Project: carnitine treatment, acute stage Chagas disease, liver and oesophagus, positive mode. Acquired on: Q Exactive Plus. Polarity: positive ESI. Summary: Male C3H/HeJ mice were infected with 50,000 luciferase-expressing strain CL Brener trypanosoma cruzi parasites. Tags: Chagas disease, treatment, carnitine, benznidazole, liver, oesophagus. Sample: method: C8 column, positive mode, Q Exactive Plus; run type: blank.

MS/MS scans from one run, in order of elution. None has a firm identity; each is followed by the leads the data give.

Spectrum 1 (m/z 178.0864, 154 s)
  56.9654,371
  67.0548,100 <C5H7+>
  79.0547,207 <C6H7+>
  80.0499,82 <C5H6N+>
  81.0340,121 <C5H5O+>
  81.0704,119 <C6H9+>
  88.0220,103
  91.0546,264 <C7H7+>
  93.0700,93 <C7H9+>
  95.0494,124 <C6H7O+>
  95.0857,87 <C7H11+>
  97.9916,110
  105.0699,182 <C8H9+>
  106.0654,110 <C7H8N+>
  107.0494,196 <C7H7O+>
  108.0446,326 <C6H6NO+>
  110.0602,96 <C6H8NO+>
  119.0492,208 <C8H7O+>
  120.0445,109 <C7H6NO+>
  120.0805,91 <C8H10N+>
  132.0807,203 <C9H10N+>
  133.1010,83
  134.0598,254 <C8H8NO+>
  134.0961,124 <C9H12N+>
  152.0704,281 <C8H10NO2+>
  161.0837,97 <C10H11NO+•>
  162.0912,244
  178.0858,999 <C10H12NO2+ (precursor)>
ID: Best ion formula, uncertain: C10H12NO2+. This spectrum alone may not be enough to confirm it.
Possible structures for C10H13NO3 [M+H-H2O]+ (probability): N-Acetyldopamine, CC(=O)NCCc1ccc(O)c(O)c1 18%; other 82%

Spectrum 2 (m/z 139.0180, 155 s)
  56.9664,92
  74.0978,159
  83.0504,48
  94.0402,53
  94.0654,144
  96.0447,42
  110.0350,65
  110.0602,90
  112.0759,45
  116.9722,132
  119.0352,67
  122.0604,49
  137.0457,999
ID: Unknown.

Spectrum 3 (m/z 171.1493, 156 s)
  55.0549,216 <C4H7+>
  70.0656,176 <C4H8N+>
  72.0449,813 <C3H6NO+>
  72.0812,115 <C4H10N+>
  83.0860,253 <C6H11+>
  84.0448,999 <C4H6NO+>
  86.0968,546 <C5H12N+>
  88.9530,186
  89.0713,632 <C3H9N2O+>
  92.0498,230 <C6H6N+>
  93.0577,330 <C6H7N+•>
  98.0604,123 <C5H8NO+>
  110.0601,131
  114.0552,118
  122.0192,329
  124.0757,204
  126.0549,199
  126.0913,374 <C7H12NO+>
  128.0705,137
  128.9506,217
  130.0499,667
  130.9663,156
  142.0860,140
  148.9769,212
  150.0139,323
  152.0705,279
  154.0858,150
  171.1489,835 <C9H19N2O+ (precursor)>
ID: Best ion formula, uncertain: C9H19N2O+.

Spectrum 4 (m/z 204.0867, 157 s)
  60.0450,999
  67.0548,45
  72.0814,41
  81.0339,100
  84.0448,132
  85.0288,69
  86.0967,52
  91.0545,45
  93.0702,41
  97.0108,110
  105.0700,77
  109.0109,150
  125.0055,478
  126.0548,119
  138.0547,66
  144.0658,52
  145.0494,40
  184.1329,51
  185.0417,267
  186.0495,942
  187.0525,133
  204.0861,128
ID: Best ion formula, uncertain: C8H14NO5+.

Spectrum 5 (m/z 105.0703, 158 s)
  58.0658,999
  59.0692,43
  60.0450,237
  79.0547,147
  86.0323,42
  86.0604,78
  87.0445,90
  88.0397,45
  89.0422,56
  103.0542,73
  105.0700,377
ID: Best ion formula, uncertain: C8H9+. This scan alone may not settle the call. Much of the strong signal is not assigned to this ion.

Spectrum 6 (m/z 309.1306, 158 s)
  55.0550,81 <C4H7+>
  58.9956,49
  67.0548,156 <C5H7+>
  69.0704,65 <C5H9+>
  71.0858,85 <C5H11+>
  76.0220,279
  79.0547,71 <C6H7+>
  81.0338,47 <C5H5O+>
  81.0703,170 <C6H9+>
  83.0859,79 <C6H11+>
  84.0449,150
  91.0545,92 <C7H7+>
  93.0700,111 <C7H9+>
  95.0495,56 <C6H7O+>
  95.0859,128 <C7H11+>
  99.0806,57 <C6H11O+>
  105.0702,47 <C8H9+>
  107.0855,55 <C8H11+>
  109.1012,46 <C8H13+>
  116.0166,49
  130.0493,48
  151.1113,57 <C10H15O+>
  162.0215,116
  179.0481,182
  179.1430,50 <C12H19O+>
  221.0782,104 <C10H14NaO4+>
  277.2148,144
  309.1299,999 <C14H22NaO6+ (precursor)>
ID: Best ion formula, uncertain: C14H22NaO6+. This spectrum alone may not be enough to confirm it.

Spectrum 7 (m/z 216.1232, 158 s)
  55.0549,105 <C4H7+>
  61.0111,110
  67.0548,183 <C5H7+>
  69.0704,172 <C5H9+>
  70.0657,145 <C4H8N+>
  71.0499,129 <C4H7O+>
  72.0813,138 <C4H10N+>
  79.0214,82
  81.0339,136 <C5H5O+>
  81.0703,256 <C6H9+>
  83.0496,76 <C5H7O+>
  83.0861,96 <C6H11+>
  84.0811,162 <C5H10N+>
  91.0545,100 <C7H7+>
  93.0701,85 <C7H9+>
  95.0858,464 <C7H11+>
  105.0697,89 <C8H9+>
  109.1012,94 <C8H13+>
  126.0913,254 <C7H12NO+>
  128.0704,109 <C6H10NO2+>
  133.1012,94
  151.9402,89
  161.1321,150
  170.1172,172 <C9H16NO2+>
  198.1122,329 <C10H16NO3+>
  200.1279,558
  214.1434,122
  216.1226,999 <C10H18NO4+ (precursor)>
ID: The ion is C10H18NO4+.

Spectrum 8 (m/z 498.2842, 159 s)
  57.0705,350 <C4H9+>
  60.0451,147 <C2H6NO+>
  67.0549,141 <C5H7+>
  69.0704,119 <C5H9+>
  70.0658,89 <C4H8N+>
  71.0861,209 <C5H11+>
  81.0703,139 <C6H9+>
  84.0810,108 <C5H10N+>
  85.1013,127 <C6H13+>
  86.0968,318 <C5H12N+>
  88.0396,762 <C3H6NO2+>
  95.0859,180 <C7H11+>
  98.9845,324 <H4O4P+>
  104.1072,456 <C5H14NO+>
  106.0500,383 <C3H8NO3+>
  107.0857,85 <C8H11+>
  124.9997,147 <C2H6O4P+>
  126.0218,328
  155.0101,254 <C3H8O5P+>
  184.0732,552 <C5H15NO4P+>
  313.2728,999
  314.2757,203
  326.2674,102
  337.2531,188
  393.2404,265 <C19H38O6P+>
  462.2657,341
  463.2702,137
  496.3372,93
ID: The ion is C22H45NO9P+. Class: Glycerophospholipids.

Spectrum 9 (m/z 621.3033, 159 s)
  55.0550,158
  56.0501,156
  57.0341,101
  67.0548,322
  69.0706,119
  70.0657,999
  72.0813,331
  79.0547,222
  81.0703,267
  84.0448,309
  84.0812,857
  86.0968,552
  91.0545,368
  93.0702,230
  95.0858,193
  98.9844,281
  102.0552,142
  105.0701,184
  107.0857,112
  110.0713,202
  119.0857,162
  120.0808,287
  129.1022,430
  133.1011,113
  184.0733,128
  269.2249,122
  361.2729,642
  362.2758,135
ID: Fragments with one fitting formula: 133.1011 C10H13+, 129.1022 C6H13N2O+, 120.0808 C8H10N+, 119.0857 C9H11+, 110.0713 C5H8N3+, 107.0857 C8H11+, 105.0701 C8H9+, 102.0552 C4H8NO2+, 95.0858 C7H11+, 93.0702 C7H9+, 91.0545 C7H7+, 86.0968 C5H12N+, 84.0812 C5H10N+, 84.0448 C4H6NO+, 81.0703 C6H9+, 79.0547 C6H7+, 72.0813 C4H10N+, 70.0657 C4H8N+, 69.0706 C5H9+, 67.0548 C5H7+, 57.0341 C3H5O+, 56.0501 C3H6N+, 55.0550 C4H7+. Commonly read as 120.0808 (phenylalanine immonium), 110.0713 (histidine immonium), 91.0545 (benzyl or tropylium), though other structures fit.

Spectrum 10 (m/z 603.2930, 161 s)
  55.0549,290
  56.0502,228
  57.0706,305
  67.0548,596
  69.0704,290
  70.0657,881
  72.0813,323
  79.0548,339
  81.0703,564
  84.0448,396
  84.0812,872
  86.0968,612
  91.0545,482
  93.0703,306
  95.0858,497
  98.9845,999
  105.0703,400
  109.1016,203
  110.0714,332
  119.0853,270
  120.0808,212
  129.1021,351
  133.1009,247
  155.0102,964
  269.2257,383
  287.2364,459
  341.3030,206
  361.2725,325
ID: Fragments with one fitting formula: 133.1009 C10H13+, 120.0808 C8H10N+, 119.0853 C9H11+, 110.0714 C5H8N3+, 109.1016 C8H13+, 105.0703 C8H9+, 95.0858 C7H11+, 93.0703 C7H9+, 91.0545 C7H7+, 86.0968 C5H12N+, 84.0812 C5H10N+, 84.0448 C4H6NO+, 81.0703 C6H9+, 79.0548 C6H7+, 72.0813 C4H10N+, 70.0657 C4H8N+, 69.0704 C5H9+, 67.0548 C5H7+, 57.0706 C4H9+, 56.0502 C3H6N+, 55.0549 C4H7+. Commonly read as 120.0808 (phenylalanine immonium), 110.0714 (histidine immonium), 91.0545 (benzyl or tropylium), though other structures fit.

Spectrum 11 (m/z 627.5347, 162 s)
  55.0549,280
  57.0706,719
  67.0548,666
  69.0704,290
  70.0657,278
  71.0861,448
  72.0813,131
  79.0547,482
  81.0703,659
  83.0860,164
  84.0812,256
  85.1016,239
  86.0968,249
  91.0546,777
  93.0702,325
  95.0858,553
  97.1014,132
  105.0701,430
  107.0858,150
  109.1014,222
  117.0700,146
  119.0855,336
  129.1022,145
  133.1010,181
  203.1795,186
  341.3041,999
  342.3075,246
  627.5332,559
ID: Fragments with one fitting formula: 133.1010 C10H13+, 129.1022 C6H13N2O+, 119.0855 C9H11+, 117.0700 C9H9+, 109.1014 C8H13+, 107.0858 C8H11+, 105.0701 C8H9+, 97.1014 C7H13+, 95.0858 C7H11+, 93.0702 C7H9+, 91.0546 C7H7+, 86.0968 C5H12N+, 85.1016 C6H13+, 84.0812 C5H10N+, 83.0860 C6H11+, 81.0703 C6H9+, 79.0547 C6H7+, 72.0813 C4H10N+, 71.0861 C5H11+, 70.0657 C4H8N+, 69.0704 C5H9+, 67.0548 C5H7+, 57.0706 C4H9+, 55.0549 C4H7+. Commonly read as 91.0546 (benzyl or tropylium), 84.0812 (lysine or pipecolate immonium), 70.0657 (proline immonium), though other structures fit.

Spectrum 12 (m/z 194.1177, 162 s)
  58.0658,220 <C3H8N+>
  67.0548,192 <C5H7+>
  70.0657,145 <C4H8N+>
  79.0547,136 <C6H7+>
  81.0340,214 <C5H5O+>
  81.0703,207 <C6H9+>
  89.0600,258
  91.0545,151 <C7H7+>
  93.0703,175 <C7H9+>
  95.0496,134 <C6H7O+>
  95.0858,140 <C7H11+>
  98.0603,107 <C5H8NO+>
  105.0701,155 <C8H9+>
  107.0493,164 <C7H7O+>
  107.0856,121 <C8H11+>
  107.9600,267
  109.9588,212
  110.0603,100 <C6H8NO+>
  113.9639,115
  119.0493,124 <C8H7O+>
  120.0808,362 <C8H10N+>
  125.9640,164
  135.0440,745 <C8H7O2+>
  136.0756,105 <C8H10NO+>
  138.0658,118
  148.0755,195 <C9H10NO+>
  152.0705,141 <C8H10NO2+>
  194.1172,999 <C11H16NO2+ (precursor)>
ID: Best ion formula, uncertain: C11H16NO2+.

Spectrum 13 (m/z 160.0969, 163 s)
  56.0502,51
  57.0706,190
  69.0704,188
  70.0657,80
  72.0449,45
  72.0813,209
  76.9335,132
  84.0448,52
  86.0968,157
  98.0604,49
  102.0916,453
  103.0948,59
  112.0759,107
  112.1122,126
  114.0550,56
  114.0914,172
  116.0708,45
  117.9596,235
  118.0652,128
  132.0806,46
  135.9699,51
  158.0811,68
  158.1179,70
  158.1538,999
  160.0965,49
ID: Ion C7H14NO3+, likely [M+H]+ of C7H13NO3; structure open.

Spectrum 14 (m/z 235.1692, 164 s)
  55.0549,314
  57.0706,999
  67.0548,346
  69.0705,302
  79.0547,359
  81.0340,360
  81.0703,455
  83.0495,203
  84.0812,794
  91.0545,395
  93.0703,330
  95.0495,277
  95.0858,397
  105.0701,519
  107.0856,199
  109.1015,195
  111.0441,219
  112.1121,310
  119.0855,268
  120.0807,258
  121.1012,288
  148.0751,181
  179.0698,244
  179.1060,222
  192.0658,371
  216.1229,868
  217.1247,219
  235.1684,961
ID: Neutral losses: C4H8 to 179.1060. Fragments with one fitting formula: 121.1012 C9H13+, 119.0855 C9H11+, 112.1121 C7H14N+, 111.0441 C6H7O2+, 109.1015 C8H13+, 107.0856 C8H11+, 105.0701 C8H9+, 95.0858 C7H11+, 95.0495 C6H7O+, 93.0703 C7H9+, 91.0545 C7H7+, 84.0812 C5H10N+, 83.0495 C5H7O+, 81.0703 C6H9+, 81.0340 C5H5O+, 79.0547 C6H7+, 69.0705 C5H9+, 67.0548 C5H7+, 57.0706 C4H9+, 55.0549 C4H7+. Commonly read as 91.0545 (benzyl or tropylium), 84.0812 (lysine or pipecolate immonium), though other structures fit.

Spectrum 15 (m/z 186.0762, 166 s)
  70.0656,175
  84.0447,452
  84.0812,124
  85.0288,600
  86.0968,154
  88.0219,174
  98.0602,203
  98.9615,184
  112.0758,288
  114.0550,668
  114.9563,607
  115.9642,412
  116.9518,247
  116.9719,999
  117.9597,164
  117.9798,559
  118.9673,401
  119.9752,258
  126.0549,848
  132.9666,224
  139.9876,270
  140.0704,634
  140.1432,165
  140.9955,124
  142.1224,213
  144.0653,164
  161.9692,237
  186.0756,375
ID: The ion is C8H12NO4+. Much of the strong signal is not assigned to this ion.
